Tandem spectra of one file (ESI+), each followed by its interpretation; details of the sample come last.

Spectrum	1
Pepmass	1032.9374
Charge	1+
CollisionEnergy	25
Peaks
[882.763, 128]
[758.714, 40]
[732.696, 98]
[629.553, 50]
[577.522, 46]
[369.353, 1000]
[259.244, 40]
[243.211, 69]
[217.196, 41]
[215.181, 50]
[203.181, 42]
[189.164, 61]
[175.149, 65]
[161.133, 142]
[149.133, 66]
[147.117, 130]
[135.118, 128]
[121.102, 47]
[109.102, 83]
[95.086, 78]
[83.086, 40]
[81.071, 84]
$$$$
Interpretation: By mass alone: 135.118 C10H15+, 109.102 C8H13+, 95.086 C7H11+, 81.071 C6H9+. Eluted at 18.1 min.

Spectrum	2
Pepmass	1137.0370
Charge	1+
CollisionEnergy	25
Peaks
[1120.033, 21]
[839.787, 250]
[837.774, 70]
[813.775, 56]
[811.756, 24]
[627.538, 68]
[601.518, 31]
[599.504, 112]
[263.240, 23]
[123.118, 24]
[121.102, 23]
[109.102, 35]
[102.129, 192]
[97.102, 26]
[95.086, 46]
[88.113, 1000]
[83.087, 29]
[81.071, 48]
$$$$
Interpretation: By mass alone: 102.129 C6H16N+, 88.113 C5H14N+. Eluted at 18.3 min.

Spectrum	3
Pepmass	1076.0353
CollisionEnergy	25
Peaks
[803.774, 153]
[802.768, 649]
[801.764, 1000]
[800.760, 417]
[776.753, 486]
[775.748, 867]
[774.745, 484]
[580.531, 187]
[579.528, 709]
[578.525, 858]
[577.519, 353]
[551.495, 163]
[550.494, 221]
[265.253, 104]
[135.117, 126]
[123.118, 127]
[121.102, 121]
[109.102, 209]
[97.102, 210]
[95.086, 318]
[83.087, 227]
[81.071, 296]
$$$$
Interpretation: Tentative composition C68H135N2O6+. Another ion of the same compound would help confirm this. Eluted at 18.4 min.

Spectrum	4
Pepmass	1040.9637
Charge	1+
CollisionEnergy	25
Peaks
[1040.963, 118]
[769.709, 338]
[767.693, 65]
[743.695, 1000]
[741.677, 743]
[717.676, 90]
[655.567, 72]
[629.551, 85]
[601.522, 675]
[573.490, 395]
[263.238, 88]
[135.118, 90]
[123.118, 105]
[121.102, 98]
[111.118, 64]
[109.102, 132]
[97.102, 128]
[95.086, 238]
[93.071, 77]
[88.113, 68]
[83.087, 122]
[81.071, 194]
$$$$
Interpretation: Tentative composition C67H126NO6+. Eluted at 18.0 min.

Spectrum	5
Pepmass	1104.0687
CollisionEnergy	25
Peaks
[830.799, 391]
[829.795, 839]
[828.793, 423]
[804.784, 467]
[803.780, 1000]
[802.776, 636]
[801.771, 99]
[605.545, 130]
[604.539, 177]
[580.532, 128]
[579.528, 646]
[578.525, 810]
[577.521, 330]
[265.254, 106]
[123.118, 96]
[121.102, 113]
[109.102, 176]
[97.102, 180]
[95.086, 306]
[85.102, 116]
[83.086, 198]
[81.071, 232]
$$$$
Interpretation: Tentative composition C70H139N2O6+. Another ion of the same compound would help confirm this. Eluted at 18.6 min.

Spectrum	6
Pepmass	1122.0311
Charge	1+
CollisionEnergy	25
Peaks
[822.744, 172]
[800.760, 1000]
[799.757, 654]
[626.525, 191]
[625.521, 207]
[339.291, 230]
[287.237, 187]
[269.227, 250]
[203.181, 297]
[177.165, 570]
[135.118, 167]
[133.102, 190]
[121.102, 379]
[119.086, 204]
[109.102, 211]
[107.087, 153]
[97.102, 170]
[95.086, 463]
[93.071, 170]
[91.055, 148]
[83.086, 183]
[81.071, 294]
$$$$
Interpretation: By mass alone: 135.118 C10H15+, 133.102 C10H13+, 121.102 C9H13+, 119.086 C9H11+, 109.102 C8H13+, 107.087 C8H11+, 97.102 C7H13+, 95.086 C7H11+, 93.071 C7H9+, 91.055 C7H7+, 83.086 C6H11+, 81.071 C6H9+. Eluted at 18.2 min.

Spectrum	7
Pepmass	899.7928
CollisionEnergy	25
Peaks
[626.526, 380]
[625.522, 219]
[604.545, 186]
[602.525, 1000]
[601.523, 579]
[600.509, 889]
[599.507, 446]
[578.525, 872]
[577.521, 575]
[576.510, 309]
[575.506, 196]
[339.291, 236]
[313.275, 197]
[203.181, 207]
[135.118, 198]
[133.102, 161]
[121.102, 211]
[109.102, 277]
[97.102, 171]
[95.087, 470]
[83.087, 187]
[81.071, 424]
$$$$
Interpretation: Ion formula C57H104NO6+; adduct and structure open. Likely class: Glycerolipids. The selected precursor is its M+1 isotope peak. (p = 0.98). Eluted at 18.5 min.

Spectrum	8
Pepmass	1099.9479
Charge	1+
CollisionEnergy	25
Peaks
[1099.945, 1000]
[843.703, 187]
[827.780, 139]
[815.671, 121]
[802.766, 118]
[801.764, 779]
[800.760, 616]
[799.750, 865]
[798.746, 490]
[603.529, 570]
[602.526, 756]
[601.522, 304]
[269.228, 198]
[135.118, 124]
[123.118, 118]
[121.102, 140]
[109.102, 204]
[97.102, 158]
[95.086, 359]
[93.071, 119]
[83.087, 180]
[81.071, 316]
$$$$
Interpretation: By mass alone: 135.118 C10H15+, 123.118 C9H15+, 121.102 C9H13+, 109.102 C8H13+, 97.102 C7H13+, 95.086 C7H11+, 93.071 C7H9+, 83.087 C6H11+, 81.071 C6H9+. The spectrum may be mixed. Eluted at 18.3 min.

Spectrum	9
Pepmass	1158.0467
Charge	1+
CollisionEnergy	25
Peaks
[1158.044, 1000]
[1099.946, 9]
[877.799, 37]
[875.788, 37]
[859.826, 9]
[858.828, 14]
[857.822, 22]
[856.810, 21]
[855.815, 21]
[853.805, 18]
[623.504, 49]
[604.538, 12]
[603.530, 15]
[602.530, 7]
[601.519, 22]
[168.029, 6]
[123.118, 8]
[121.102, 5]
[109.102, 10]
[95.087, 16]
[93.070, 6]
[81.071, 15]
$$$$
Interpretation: By mass alone: 123.118 C9H15+, 121.102 C9H13+, 109.102 C8H13+, 95.087 C7H11+, 93.070 C7H9+, 81.071 C6H9+. Eluted at 18.6 min.

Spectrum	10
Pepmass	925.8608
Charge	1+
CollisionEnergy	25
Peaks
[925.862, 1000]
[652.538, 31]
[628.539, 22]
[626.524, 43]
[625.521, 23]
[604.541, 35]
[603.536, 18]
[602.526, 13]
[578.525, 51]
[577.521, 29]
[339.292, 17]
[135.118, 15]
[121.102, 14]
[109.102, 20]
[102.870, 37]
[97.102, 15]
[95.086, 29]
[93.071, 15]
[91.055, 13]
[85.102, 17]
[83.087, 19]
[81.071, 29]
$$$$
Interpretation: Tentative composition C59H114NaO5+. Another ion of the same compound would help confirm this. (p = 0.89). Eluted at 18.1 min.
Annotated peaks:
- 925.862 C59H114NaO5+ precursor
- 603.536 C37H72NaO4+
- 577.521 C35H70NaO4+
- 339.292 C21H39O3+
- 135.118 C10H15+
- 121.102 C9H13+
- 109.102 C8H13+
- 97.102 C7H13+
- 95.086 C7H11+
- 93.071 C7H9+
- 91.055 C7H7+
- 85.102 C6H13+
- 83.087 C6H11+
- 81.071 C6H9+

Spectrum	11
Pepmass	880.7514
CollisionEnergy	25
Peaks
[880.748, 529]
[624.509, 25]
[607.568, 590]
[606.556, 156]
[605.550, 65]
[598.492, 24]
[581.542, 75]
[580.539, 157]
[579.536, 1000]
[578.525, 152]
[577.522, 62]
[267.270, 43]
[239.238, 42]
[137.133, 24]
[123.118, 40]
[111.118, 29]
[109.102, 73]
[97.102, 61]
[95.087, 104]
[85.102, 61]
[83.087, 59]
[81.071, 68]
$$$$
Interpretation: By mass alone: 109.102 C8H13+, 97.102 C7H13+, 95.087 C7H11+, 85.102 C6H13+, 83.087 C6H11+, 81.071 C6H9+. The spectrum may be mixed. Eluted at 18.4 min.

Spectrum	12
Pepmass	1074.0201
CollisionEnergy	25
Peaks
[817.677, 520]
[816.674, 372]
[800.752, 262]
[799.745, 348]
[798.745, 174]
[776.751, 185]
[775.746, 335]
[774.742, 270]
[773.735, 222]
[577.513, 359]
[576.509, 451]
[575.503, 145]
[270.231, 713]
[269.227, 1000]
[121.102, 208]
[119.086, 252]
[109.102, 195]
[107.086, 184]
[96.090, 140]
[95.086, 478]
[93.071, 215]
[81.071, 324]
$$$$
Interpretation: By mass alone: 121.102 C9H13+, 119.086 C9H11+, 109.102 C8H13+, 107.086 C8H11+, 95.086 C7H11+, 93.071 C7H9+, 81.071 C6H9+. The spectrum may be mixed. Eluted at 18.3 min.

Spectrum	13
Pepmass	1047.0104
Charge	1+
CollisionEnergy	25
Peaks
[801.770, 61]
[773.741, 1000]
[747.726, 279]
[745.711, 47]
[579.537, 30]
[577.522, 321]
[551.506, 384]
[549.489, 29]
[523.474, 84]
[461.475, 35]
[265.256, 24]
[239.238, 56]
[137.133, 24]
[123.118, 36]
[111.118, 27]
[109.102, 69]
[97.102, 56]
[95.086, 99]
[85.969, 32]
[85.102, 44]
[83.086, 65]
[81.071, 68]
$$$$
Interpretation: By mass alone: 109.102 C8H13+, 97.102 C7H13+, 95.086 C7H11+, 83.086 C6H11+, 81.071 C6H9+. Eluted at 18.4 min.

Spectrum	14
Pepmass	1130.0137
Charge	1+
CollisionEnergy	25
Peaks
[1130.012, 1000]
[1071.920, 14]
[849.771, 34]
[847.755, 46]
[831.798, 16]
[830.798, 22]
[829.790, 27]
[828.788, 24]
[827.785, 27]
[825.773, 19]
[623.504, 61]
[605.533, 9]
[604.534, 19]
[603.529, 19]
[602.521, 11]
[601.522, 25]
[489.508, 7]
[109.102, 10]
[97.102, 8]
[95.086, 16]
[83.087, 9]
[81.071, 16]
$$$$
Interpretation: Tentative composition C73H134NaO6+. Eluted at 18.4 min.
Annotated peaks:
- 1130.012 C73H134NaO6+ precursor
- 849.771 C55H102NaO4+
- 847.755 C55H100NaO4+
- 831.798 C56H104NaO2+
- 830.798 C58H102O2+•
- 829.790 C58H101O2+
- 623.504 C39H68NaO4+
- 489.508 C34H65O+
- 109.102 C8H13+
- 97.102 C7H13+
- 95.086 C7H11+
- 83.087 C6H11+
- 81.071 C6H9+

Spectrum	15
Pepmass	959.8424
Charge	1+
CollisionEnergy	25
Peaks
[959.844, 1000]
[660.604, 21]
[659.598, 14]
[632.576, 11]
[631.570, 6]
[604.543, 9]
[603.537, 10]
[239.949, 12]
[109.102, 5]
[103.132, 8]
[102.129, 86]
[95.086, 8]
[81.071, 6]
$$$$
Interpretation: By mass alone: 109.102 C8H13+, 102.129 C6H16N+, 95.086 C7H11+, 81.071 C6H9+. Eluted at 18.2 min.

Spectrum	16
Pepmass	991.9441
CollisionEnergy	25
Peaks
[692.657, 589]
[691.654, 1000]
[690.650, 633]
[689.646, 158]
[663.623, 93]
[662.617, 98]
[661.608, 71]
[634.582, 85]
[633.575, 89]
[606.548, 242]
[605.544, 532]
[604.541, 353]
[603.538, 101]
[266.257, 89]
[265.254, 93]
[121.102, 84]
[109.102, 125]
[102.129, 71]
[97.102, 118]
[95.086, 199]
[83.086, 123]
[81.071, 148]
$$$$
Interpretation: Tentative composition C62H123N2O6+. Another ion of the same compound would help confirm this. (p = 0.62). Eluted at 18.0 min.
Annotated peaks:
- 689.646 C40H85N2O6+
- 634.582 C40H76NO4+
- 605.544 C38H71NO4+•
- 603.538 C34H71N2O6+
- 121.102 C9H13+
- 109.102 C8H13+
- 102.129 C6H16N+
- 97.102 C7H13+
- 95.086 C7H11+
- 83.086 C6H11+
- 81.071 C6H9+

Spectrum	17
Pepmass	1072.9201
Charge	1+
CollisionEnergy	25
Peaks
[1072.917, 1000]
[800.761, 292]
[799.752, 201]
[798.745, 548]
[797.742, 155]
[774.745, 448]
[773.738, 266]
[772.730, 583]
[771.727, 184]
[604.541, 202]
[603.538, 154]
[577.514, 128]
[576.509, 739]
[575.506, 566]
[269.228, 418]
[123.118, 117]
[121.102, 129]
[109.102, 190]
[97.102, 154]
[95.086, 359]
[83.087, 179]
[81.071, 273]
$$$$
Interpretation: Tentative composition C72H120NaO4+. The selected precursor is its M+1 isotope peak. The spectrum may be mixed. Eluted at 18.3 min.

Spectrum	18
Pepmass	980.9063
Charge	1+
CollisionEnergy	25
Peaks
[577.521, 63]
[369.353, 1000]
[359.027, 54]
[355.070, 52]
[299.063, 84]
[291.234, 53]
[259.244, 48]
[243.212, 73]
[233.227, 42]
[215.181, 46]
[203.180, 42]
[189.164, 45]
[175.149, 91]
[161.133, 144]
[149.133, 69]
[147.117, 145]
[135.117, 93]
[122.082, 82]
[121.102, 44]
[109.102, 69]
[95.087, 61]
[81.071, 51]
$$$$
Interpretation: By mass alone: 161.133 C12H17+, 149.133 C11H17+, 147.117 C11H15+, 135.117 C10H15+, 122.082 C4H12NO3+, 109.102 C8H13+, 95.087 C7H11+, 81.071 C6H9+. Eluted at 18.2 min.

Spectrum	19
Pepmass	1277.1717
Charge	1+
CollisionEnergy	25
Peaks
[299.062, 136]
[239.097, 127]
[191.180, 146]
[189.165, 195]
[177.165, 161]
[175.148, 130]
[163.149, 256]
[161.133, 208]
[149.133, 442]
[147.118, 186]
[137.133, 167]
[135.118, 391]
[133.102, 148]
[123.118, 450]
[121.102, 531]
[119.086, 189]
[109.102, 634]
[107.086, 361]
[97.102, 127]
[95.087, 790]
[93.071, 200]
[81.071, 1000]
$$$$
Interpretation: By mass alone: 163.149 C12H19+, 149.133 C11H17+, 147.118 C11H15+, 137.133 C10H17+, 135.118 C10H15+, 133.102 C10H13+, 123.118 C9H15+, 121.102 C9H13+, 119.086 C9H11+, 109.102 C8H13+, 107.086 C8H11+, 97.102 C7H13+, 95.087 C7H11+, 93.071 C7H9+, 81.071 C6H9+. Eluted at 18.2 min.

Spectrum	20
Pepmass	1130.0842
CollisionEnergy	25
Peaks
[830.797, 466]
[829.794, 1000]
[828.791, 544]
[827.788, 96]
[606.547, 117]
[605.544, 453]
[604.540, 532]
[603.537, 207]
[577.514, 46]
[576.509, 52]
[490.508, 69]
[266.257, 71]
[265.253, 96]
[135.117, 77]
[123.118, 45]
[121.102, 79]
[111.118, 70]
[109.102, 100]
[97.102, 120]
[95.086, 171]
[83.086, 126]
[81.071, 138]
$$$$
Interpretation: Ion formula C72H141N2O6+; adduct and structure open. Another ion of the same compound would help confirm this. Eluted at 18.5 min.

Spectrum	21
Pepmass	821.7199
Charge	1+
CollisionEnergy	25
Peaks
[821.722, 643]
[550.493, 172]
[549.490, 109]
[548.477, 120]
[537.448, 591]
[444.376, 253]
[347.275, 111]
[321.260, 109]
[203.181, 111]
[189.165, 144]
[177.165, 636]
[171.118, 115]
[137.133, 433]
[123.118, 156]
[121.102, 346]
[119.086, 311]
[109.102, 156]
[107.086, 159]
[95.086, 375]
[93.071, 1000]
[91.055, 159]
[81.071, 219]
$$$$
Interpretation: By mass alone: 171.118 C13H15+, 137.133 C10H17+, 123.118 C9H15+, 121.102 C9H13+, 119.086 C9H11+, 109.102 C8H13+, 107.086 C8H11+, 95.086 C7H11+, 93.071 C7H9+, 91.055 C7H7+, 81.071 C6H9+. Often a marker: 91.055 (benzyl or tropylium); isomers are possible. Eluted at 18.3 min.

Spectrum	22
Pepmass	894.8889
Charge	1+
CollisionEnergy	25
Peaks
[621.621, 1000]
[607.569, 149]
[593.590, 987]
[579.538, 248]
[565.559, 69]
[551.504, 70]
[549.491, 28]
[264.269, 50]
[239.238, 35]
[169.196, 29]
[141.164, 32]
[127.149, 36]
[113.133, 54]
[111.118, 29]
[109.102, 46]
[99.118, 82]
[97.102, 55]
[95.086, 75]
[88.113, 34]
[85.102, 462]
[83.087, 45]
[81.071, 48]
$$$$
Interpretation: Tentative composition C57H116NO5+. Eluted at 18.1 min.
Annotated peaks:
- 621.621 C41H81O3+
- 593.590 C39H77O3+
- 565.559 C37H73O3+
- 113.133 C8H17+
- 109.102 C8H13+
- 99.118 C7H15+
- 97.102 C7H13+
- 95.086 C7H11+
- 85.102 C6H13+
- 83.087 C6H11+
- 81.071 C6H9+

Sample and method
Acquired on: Thermo Q Exactive Plus Orbitrap
Sample: method: positive mode, reversed phase C18; run type: pooled QC; material: Liver; chromatography: Reversed phase; ACQUITY UPLC CSH C18 (100 x 2.1mm,1.7um)
Dataset: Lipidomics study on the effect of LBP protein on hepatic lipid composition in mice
